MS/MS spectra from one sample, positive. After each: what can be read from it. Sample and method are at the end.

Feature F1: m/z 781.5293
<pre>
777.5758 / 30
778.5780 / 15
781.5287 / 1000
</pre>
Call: Tentative composition C38H78NaO14+. Another ion of the same compound would help confirm this. tR 6.3 min.

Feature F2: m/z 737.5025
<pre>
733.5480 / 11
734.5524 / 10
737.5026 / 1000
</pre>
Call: Tentative composition C36H74NaO13+. This scan alone may not settle the call. tR 6.3 min.

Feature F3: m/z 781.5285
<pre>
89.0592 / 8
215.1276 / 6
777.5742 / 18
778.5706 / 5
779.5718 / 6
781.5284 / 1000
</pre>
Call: Tentative composition C38H78NaO14+. Another ion of the same compound would help confirm this. tR 6.4 min.

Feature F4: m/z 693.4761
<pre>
89.0585 / 7 [C4H9O2+]
690.5234 / 6
693.4765 / 1000 [C34H70NaO12+ (precursor)]
</pre>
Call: Ion C34H70NaO12+, likely [M+Na]+ of C34H70O12; structure open. Likely class: Organooxygen compounds. Another ion of the same compound would help confirm this. tR 6.4 min.

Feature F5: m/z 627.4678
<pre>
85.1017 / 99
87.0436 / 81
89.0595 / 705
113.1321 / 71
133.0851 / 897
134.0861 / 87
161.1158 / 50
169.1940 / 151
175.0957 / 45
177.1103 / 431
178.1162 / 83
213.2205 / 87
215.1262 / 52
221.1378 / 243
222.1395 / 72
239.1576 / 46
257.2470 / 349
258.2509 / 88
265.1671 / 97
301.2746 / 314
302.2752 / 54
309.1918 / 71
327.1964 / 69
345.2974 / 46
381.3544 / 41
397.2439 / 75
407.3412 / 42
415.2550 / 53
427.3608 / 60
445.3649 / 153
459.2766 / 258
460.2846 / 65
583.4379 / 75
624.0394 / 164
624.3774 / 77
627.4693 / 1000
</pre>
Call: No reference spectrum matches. No confident formula. Small ions: 169.1940 C12H25+, 133.0851 C6H13O3+, 113.1321 C8H17+, 89.0595 C4H9O2+, 87.0436 C4H7O2+. tR 6.4 min.

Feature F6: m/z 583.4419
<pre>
85.1010 / 134 [C6H13+]
86.1043 / 54
89.0599 / 713 [C4H9O2+]
97.1006 / 54 [C7H13+]
99.1164 / 84 [C7H15+]
107.0696 / 34
117.0926 / 67
124.0808 / 36
131.0705 / 58 [C6H11O3+]
133.0852 / 885 [C6H13O3+]
134.0866 / 51
161.1161 / 37 [C8H17O3+]
169.1947 / 123 [C12H25+]
175.0982 / 50
177.1119 / 526 [C8H17O4+]
178.1130 / 49
199.1240 / 44
213.2218 / 79
221.1374 / 131 [C10H21O5+]
222.1458 / 43
257.2464 / 300 [C16H33O2+]
258.2506 / 64
265.1619 / 130
276.1526 / 37
283.1743 / 49 [C12H27O7+]
301.2715 / 148 [C18H37O3+]
302.2852 / 36
309.1875 / 48
327.1970 / 42
353.2159 / 75 [C16H33O8+]
371.2283 / 79
415.2543 / 192
416.2579 / 66
539.4111 / 57
574.3757 / 35
583.4406 / 1000 [C30H63O10+ (precursor)]
</pre>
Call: Tentatively Polidocanol, CCCCCCCCCCCCOCCOCCOCCOCCOCCOCCOCCOCCOCCO or a related isomer (C30H62O10, [M+H]+). tR 6.4 min.
Chance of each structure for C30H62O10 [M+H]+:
Polidocanol, CCCCCCCCCCCCOCCOCCOCCOCCOCCOCCOCCOCCOCCO, p=0.58
not listed, p=0.42

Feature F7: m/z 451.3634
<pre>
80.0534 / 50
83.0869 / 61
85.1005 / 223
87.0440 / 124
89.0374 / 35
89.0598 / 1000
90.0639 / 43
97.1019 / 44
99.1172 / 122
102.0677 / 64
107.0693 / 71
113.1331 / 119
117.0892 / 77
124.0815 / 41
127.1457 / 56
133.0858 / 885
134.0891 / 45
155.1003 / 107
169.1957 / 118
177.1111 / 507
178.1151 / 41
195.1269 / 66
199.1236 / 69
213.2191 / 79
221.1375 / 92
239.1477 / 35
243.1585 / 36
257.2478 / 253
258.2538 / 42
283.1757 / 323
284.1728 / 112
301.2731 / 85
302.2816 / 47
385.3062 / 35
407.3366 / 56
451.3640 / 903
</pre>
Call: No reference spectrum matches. Candidate ion formulas, none certain: C24H51O7+ 0.19. Small ions: 133.0858 C6H13O3+, 107.0693 C4H11O3+, 89.0598 C4H9O2+, 87.0440 C4H7O2+, 85.1005 C6H13+. tR 6.4 min.

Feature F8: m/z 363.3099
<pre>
85.1007 / 245 [C6H13+]
89.0591 / 1000
90.0664 / 65
91.0757 / 25
99.1160 / 75 [C7H15+]
107.0702 / 72 [C4H11O3+]
107.0847 / 49 [C8H11+]
113.1332 / 52
117.0924 / 36
119.0818 / 27
127.1107 / 23
127.1553 / 27
133.0355 / 22
133.0844 / 705
137.0960 / 21
146.0619 / 21
151.0960 / 63 [C6H15O4+]
158.1143 / 30
169.1920 / 87
177.1101 / 233
178.1070 / 22
189.0505 / 23
195.1225 / 719 [C8H19O5+ loss of C12H24]
196.1357 / 31
207.0170 / 22
207.0534 / 29
213.2200 / 44 [C14H29O+ loss of C6H14O4]
215.0537 / 23
233.0743 / 46
257.2476 / 76
258.2583 / 20
271.1235 / 68
279.1577 / 21
319.2787 / 22
342.7547 / 29
363.3104 / 944 [C20H43O5+ (precursor)]
</pre>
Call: Tentatively 3,6,9,12-Tetraoxatetracosan-1-ol, CCCCCCCCCCCCOCCOCCOCCOCCO or a related isomer (C20H42O5, [M+H]+). Likely class: Organooxygen compounds. tR 6.5 min.
Chance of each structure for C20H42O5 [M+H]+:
3,6,9,12-Tetraoxatetracosan-1-ol, CCCCCCCCCCCCOCCOCCOCCOCCO, p=0.40
not listed, p=0.60

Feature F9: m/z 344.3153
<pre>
88.0752 / 210 [C4H10NO+]
95.0853 / 12
106.0856 / 811 [C4H12NO2+]
107.0883 / 36
283.2625 / 135 [C18H35O2+ loss of C2H7NO]
284.2664 / 40
326.3041 / 54 [C20H40NO2+ loss of H2O]
327.3087 / 9
342.2675 / 33
344.3151 / 1000 [C20H42NO3+ (precursor)]
</pre>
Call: [M+H]+ of C20H41NO3; probably N,N-bis(2-hydroxyethyl)hexadecanamide, CCCCCCCCCCCCCCCC(=O)N(CCO)CCO or a near isomer. tR 6.5 min.
Chance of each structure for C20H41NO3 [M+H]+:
N,N-bis(2-hydroxyethyl)hexadecanamide, CCCCCCCCCCCCCCCC(=O)N(CCO)CCO, p=0.78
not listed, p=0.22

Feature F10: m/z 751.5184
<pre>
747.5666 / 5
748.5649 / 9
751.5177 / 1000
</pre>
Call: Composition C37H76NaO13+; not identified further. Another ion of the same compound would help confirm this. tR 6.5 min.

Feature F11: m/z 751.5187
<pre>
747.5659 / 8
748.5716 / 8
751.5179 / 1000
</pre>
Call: Composition C37H76NaO13+; not identified further. Another ion of the same compound would help confirm this. tR 6.5 min.

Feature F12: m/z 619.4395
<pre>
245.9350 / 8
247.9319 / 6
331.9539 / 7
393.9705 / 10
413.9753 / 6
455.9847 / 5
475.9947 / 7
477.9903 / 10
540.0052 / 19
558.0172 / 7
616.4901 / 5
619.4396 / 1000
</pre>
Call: Tentative composition C31H64NaO10+. Another ion of the same compound would help confirm this. tR 6.5 min.

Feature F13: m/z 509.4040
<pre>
83.0871 / 46
85.1011 / 175 [C6H13+]
87.0450 / 29
89.0596 / 723
90.0619 / 36
99.1167 / 131 [C7H15+]
107.0712 / 24
113.1327 / 41 [C8H17+]
114.1381 / 22
117.0910 / 22
127.1478 / 80 [C9H19+]
133.0855 / 899
134.0900 / 93
177.1113 / 449
178.1141 / 29
183.2092 / 216 [C13H27+]
184.2125 / 37
195.1221 / 25
210.1100 / 27
221.1377 / 211
227.2386 / 58
239.1451 / 81
265.1598 / 38
271.2634 / 31
283.1756 / 121
309.1947 / 21
315.2859 / 96
316.2919 / 20
327.2001 / 1000 [C14H31O8+ loss of C13H26]
328.2034 / 75
377.3234 / 23
422.3527 / 26
451.3198 / 20
465.3867 / 31
507.3269 / 24
509.4038 / 711 [C27H57O8+ (precursor)]
</pre>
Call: Ion C27H57O8+, likely [M+H]+ of C27H56O8; structure open. tR 6.6 min.
Chance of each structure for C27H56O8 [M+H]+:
CCCCCCCCCCCCCOCCOCCOCCOCCOCCOCCOCCO, p=0.27
CC(C)CCCCCCCCCCOCCOCCOCCOCCOCCOCCOCCO, p=0.11
not listed, p=0.62

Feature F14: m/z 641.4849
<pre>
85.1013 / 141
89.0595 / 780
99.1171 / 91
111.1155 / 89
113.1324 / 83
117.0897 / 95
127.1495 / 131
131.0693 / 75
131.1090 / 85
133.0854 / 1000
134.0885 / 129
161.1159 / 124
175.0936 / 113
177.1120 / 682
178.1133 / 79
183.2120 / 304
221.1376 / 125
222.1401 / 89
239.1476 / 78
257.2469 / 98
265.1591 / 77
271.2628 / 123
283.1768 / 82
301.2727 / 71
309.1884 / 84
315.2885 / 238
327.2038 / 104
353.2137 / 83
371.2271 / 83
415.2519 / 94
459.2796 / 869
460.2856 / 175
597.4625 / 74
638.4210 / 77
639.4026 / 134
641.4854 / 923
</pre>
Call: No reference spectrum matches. No confident formula. Small ions: 133.0854 C6H13O3+, 113.1324 C8H17+, 89.0595 C4H9O2+, 85.1013 C6H13+. tR 6.6 min.

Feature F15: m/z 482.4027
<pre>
85.0998 / 106
86.1085 / 29
89.0594 / 441
90.0644 / 57
99.1168 / 135 [C7H15+]
111.1200 / 42
113.1310 / 48
117.0892 / 46
127.1474 / 22
133.0853 / 472
141.1668 / 26
147.1117 / 24
151.0967 / 24
175.0996 / 45
177.1117 / 325
183.2100 / 28
188.0990 / 33
195.1217 / 84 [C8H19O5+]
213.2152 / 39
221.1391 / 30
235.1517 / 22
239.1437 / 63
250.1774 / 29
257.2519 / 33
283.1727 / 849
284.1763 / 70
315.2845 / 76
421.3552 / 78
444.3790 / 23
461.3327 / 22
465.3777 / 1000 [C25H53O7+ loss of NH3]
466.3804 / 153
467.3889 / 49
479.3110 / 52
479.3973 / 32
482.4043 / 480 [C25H56NO7+ (precursor)]
</pre>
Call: Ion C25H56NO7+, likely [M+NH4]+ of C25H52O7; structure open. Likely class: Organooxygen compounds. tR 6.7 min.
Chance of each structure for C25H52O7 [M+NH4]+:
CCCCCCCCCCCCCOCCOCCOCCOCCOCCOCCO, p=0.33
CC(C)CCCCCCCCCCOCCOCCOCCOCCOCCOCCO, p=0.15
not listed, p=0.52

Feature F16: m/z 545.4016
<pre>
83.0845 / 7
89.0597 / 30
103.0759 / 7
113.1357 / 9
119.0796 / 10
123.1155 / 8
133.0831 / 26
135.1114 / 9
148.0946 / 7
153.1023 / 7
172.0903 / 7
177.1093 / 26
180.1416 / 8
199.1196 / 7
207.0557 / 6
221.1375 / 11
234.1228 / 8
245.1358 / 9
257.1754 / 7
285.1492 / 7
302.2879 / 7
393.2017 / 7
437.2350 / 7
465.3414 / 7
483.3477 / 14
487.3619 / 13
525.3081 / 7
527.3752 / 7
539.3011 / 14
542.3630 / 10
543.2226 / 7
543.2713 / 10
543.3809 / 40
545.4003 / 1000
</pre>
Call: Tentative composition C30H57O8+. This scan alone may not settle the call. tR 6.7 min.
